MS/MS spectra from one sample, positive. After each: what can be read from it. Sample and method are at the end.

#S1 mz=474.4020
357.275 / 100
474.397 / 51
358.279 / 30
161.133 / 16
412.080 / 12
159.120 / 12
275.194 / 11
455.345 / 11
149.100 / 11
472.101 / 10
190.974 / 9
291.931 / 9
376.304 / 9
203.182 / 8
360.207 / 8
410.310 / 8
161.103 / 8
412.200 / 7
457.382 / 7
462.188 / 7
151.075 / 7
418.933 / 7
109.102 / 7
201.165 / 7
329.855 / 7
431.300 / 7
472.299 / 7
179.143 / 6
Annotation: Fragments with one fitting formula: 161.133 C12H17+, 109.102 C8H13+. RT 268 s.

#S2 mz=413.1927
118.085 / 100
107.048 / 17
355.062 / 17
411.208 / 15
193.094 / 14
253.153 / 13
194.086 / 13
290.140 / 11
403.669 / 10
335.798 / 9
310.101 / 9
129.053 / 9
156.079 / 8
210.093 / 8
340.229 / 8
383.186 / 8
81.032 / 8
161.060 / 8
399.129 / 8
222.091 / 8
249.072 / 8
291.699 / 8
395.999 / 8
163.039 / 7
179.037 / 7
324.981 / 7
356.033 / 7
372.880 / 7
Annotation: Fragments with one fitting formula: 118.085 C5H12NO2+. RT 157 s.

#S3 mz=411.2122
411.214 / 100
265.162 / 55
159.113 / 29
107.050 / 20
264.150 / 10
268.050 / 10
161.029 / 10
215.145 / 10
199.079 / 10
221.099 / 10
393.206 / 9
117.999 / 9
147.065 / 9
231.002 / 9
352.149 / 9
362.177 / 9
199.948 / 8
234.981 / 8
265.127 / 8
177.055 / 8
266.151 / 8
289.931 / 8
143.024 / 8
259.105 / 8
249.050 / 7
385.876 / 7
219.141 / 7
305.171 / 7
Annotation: Fragments with one fitting formula: 107.050 C7H7O+. RT 127 s.

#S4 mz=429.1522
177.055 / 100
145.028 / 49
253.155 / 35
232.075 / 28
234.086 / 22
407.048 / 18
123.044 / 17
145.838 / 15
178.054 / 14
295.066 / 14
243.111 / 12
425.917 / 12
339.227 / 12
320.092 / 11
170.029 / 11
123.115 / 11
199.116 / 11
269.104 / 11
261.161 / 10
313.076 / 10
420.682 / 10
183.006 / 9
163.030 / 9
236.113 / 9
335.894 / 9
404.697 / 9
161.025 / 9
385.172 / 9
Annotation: Tentative formulas, best first: C18H25N2O10+ 0.20. RT 183 s.

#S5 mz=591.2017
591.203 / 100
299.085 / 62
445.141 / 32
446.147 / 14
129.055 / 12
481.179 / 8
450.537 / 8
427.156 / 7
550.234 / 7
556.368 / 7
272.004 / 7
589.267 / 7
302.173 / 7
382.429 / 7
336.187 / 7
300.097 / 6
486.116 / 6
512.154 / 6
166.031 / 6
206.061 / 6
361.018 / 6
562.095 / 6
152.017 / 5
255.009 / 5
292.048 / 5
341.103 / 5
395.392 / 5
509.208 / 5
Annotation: Losses from the precursor: C6H10O4 to 445.141. Fragments with one fitting formula: 129.055 C6H9O3+. RT 204 s.

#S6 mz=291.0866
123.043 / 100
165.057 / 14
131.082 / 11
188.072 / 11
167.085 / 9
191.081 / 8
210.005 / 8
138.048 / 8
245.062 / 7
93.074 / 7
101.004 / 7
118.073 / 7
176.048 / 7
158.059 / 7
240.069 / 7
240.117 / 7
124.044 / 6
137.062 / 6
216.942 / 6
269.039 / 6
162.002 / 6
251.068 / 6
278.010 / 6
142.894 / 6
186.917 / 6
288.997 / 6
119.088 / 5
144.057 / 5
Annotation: C15H15O6+; most likely C15H14O6 as [M+H]+. No structure assigned. (p = 0.82). RT 204 s.
Annotated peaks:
  m/z 123.043 C7H7O2+
  m/z 167.085 C13H11+

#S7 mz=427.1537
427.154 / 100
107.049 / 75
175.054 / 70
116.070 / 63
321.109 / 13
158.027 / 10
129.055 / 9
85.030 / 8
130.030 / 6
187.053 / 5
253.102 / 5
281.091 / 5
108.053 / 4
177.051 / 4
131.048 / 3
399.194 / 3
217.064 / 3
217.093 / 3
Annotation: Fragments with one fitting formula: 129.055 C6H9O3+, 116.070 C5H10NO2+, 85.030 C4H5O2+. RT 157 s.

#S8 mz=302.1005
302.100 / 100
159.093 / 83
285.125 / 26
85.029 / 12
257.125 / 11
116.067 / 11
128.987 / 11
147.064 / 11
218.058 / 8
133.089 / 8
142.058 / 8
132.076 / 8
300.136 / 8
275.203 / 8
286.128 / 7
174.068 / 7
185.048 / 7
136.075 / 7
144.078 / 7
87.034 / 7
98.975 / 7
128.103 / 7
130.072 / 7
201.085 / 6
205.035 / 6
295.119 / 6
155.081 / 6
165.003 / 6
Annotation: Fragments with one fitting formula: 85.029 C4H5O2+. RT 141 s.

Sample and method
Organism: Homo sapiens
Acquired on: impact
Study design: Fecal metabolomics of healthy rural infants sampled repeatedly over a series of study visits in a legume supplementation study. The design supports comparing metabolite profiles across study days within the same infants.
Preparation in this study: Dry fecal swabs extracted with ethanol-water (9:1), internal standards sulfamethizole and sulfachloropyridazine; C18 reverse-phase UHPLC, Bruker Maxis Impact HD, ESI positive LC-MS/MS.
Extract: ethanol-water (9:1)
Time: day 18
Material: feces
Clinical group: healthy
Method: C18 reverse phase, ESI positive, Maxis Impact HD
Data set: Malawi Legume Study
MassIVE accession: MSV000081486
